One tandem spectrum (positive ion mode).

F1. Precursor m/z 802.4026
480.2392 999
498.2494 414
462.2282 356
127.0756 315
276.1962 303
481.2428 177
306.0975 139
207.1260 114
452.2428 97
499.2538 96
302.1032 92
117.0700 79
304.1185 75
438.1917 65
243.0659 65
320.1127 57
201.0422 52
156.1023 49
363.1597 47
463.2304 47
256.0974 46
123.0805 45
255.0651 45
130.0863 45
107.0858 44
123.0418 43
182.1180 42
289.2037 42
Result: Small ions: 127.0756 C7H11O2+, 117.0700 C9H9+. Retention time: 397 s.

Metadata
Species: Streptomyces sp.
Instrument: Q Exactive
Preparation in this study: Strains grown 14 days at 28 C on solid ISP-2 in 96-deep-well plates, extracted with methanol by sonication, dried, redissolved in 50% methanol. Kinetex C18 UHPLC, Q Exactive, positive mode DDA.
Run details: medium: ISP-2 agar; time: 14 days; extract: methanol; material: culture extract; method: C18 reversed phase, positive mode DDA, Q Exactive
Title: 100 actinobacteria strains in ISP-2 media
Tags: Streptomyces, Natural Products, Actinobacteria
